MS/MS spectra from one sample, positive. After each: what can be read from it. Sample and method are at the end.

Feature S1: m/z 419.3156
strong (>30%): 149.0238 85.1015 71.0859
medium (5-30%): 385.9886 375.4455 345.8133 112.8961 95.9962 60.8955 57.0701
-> Formula candidates: C26H43O4+ 0.80. Top candidate: [M+H]+ of C26H42O4. Assuming C26H43O4+: fragments: 149.0238 C8H5O3+, 85.1015 C6H13+, 71.0859 C5H11+, 57.0701 C4H9+. Eluted at 10.3 min. Energy setting: 35.

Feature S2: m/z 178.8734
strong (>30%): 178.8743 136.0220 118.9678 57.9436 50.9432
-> Likely inorganic or metal-containing ion. (p = 0.65). Eluted at 10.3 min. Energy setting: 35.

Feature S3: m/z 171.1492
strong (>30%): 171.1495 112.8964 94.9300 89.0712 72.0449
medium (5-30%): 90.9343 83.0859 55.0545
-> [M+H]+ of C9H18N2O; best candidate, uncertain: 3-Cyclohexyl-1,1-dimethylurea, CN(C)C(=O)NC1CCCCC1. (p = 0.60). Eluted at 10.4 min. Energy setting: 35.
Peaks: m/z 55.0545 C4H7+; m/z 72.0449 C3H6NO+ (C6H13N lost); m/z 83.0859 C6H11+ (C3H8N2O lost); m/z 89.0712 C3H9N2O+ (C6H10 lost); m/z 171.1495 C9H19N2O+ precursor
Possible structures for C9H18N2O [M+H]+ (probability): 3-Cyclohexyl-1,1-dimethylurea, CN(C)C(=O)NC1CCCCC1, p=0.60; N,N,4,4,6-pentamethyl-5,6-dihydro-1,3-oxazin-2-amine, CC1CC(C)(C)N=C(N(C)C)O1, p=0.05; something else, p=0.35

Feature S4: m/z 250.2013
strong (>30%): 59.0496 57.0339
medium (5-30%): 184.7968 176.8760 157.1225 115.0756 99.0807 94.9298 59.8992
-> Ion formula probably C12H28NO4+. (p = 0.67). Eluted at 10.4 min. Energy setting: 35.
Peaks: m/z 57.0339 C3H5O+; m/z 59.0496 C3H7O+; m/z 99.0807 C6H11O+; m/z 115.0756 C6H11O2+; m/z 157.1225 C9H17O2+ (C3H11NO2 lost)
Possible structures for C12H24O4 [M+NH4]+ (probability): C=CCOCC(C)OCC(C)OCC(C)O, p=0.31; 2-[2-(2-prop-2-enoxypropoxy)propoxy]propan-1-ol, C=CCOC(C)COC(C)COC(C)CO, p=0.05; something else, p=0.64

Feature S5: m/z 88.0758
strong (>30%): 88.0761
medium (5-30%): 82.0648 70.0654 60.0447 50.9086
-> C4H10NO+; most likely C4H9NO as [M+H]+. No structure assigned. (p = 0.84). Eluted at 10.4 min. Energy setting: 35.
Peaks: m/z 60.0447 C2H6NO+ (C2H4 lost); m/z 70.0654 C4H8N+ (H2O lost); m/z 88.0761 C4H10NO+ precursor
Possible structures for C4H9NO [M+H]+ (probability): 1-ethylaziridin-2-ol, CCN1CC1O, p=0.37; 2-aminobut-3-en-2-ol, C=CC(C)(N)O, p=0.08; 2-(1-Aziridinyl)ethanol, OCCN1CC1, p=0.07; something else, p=0.48

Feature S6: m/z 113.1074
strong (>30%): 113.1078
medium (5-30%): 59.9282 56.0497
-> Ion formula probably C6H13N2+. A better scan would help confirm this. (p = 0.84) The spectrum may be mixed. Eluted at 10.4 min. Energy setting: 35.
Peaks: m/z 56.0497 C3H6N+ (C3H7N lost); m/z 113.1078 C6H13N2+ precursor
Possible structures for C6H12N2 [M+H]+ (probability): 3-methylpenta-1,3-diene-1,1-diamine, CC=C(C)C=C(N)N, p=0.11; something else, p=0.89

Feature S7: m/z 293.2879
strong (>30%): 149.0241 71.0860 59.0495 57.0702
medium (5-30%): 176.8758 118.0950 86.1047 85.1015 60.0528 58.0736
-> C16H38NO3+; most likely C16H34O3 as [M+NH4]+. No structure assigned. The selected precursor is its M+1 isotope peak. (p = 0.89). Eluted at 10.4 min. Energy setting: 35.

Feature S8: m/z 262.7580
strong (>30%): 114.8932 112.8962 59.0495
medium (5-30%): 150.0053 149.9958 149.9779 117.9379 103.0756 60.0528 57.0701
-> Fragments with one fitting formula: 59.0495 C3H7O+, 57.0701 C4H9+. The spectrum may be mixed. Eluted at 10.4 min. Energy setting: 35.

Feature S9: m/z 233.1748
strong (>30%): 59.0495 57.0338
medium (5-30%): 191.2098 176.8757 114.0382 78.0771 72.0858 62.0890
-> Ion formula probably C12H25O4+. (p = 0.88). Eluted at 10.4 min. Energy setting: 35.
Peaks: m/z 57.0338 C3H5O+; m/z 59.0495 C3H7O+
Possible structures (probability): CC(O)COC(C)COCC(C)OCC(C)O as [M+H-H2O]+, p=0.04; Tetrapropylene glycol, CC(O)COC(C)COC(C)COC(C)CO as [M+H-H2O]+, p=0.04; CC=COCC(C)OCC(C)OCC(C)O as [M+H]+, p=0.03; something else, p=0.89

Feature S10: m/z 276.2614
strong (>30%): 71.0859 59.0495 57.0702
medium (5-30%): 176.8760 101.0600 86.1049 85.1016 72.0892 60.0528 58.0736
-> C16H35O3+; most likely C16H34O3 as [M+H]+. No structure assigned. The selected precursor is its M+1 isotope peak. (p = 0.92). Eluted at 10.4 min. Energy setting: 35.

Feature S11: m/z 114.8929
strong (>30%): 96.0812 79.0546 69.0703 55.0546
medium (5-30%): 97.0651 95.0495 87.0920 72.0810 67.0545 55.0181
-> No annotation. The spectrum may be mixed. Eluted at 10.4 min. Energy setting: 35.

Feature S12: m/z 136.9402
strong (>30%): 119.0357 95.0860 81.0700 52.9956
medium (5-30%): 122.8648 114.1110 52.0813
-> Unknown. Eluted at 10.4 min. Energy setting: 35.

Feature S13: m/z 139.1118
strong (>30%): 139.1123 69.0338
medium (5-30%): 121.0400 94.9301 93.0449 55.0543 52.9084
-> C9H15O+; most likely C9H14O as [M+H]+. No structure assigned. A better scan would help confirm this. (p = 0.82). Eluted at 10.4 min. Energy setting: 35.
Peaks: m/z 55.0543 C4H7+ (C5H8O lost); m/z 69.0338 C4H5O+ (C5H10 lost); m/z 139.1123 C9H15O+ precursor
Possible structures for C9H14O [M+H]+ (probability): Isophorone, CC1=CC(=O)CC(C)(C)C1, p=0.27; nona-2,8-dien-4-one, C=CCCCC(=O)C=CC, p=0.08; 2-pentylfuran, CCCCCc1ccco1, p=0.08; something else, p=0.57

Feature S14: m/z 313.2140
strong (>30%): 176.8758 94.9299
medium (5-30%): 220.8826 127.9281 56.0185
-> Ion formula C16H34KO3+; adduct and structure open. This ion alone may not settle the call. Some main peaks are unassigned, so the spectrum may be mixed. Eluted at 10.4 min. Energy setting: 35.

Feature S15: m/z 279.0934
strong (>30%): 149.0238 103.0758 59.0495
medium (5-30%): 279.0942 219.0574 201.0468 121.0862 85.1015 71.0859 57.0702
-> Ion formula probably C18H16OP+. Some main peaks are unassigned, so the spectrum may be mixed. The spectrum may be mixed. Eluted at 10.4 min. Energy setting: 35.

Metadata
Organism or sample type: Vibrio cholerae
Instrument: Thermo Fusion Orbitrap
Sample: material: bacterial cells; method: hilic pos; strain: N16961 background; genotype: wild type; sample source: Bacterial origin
Project: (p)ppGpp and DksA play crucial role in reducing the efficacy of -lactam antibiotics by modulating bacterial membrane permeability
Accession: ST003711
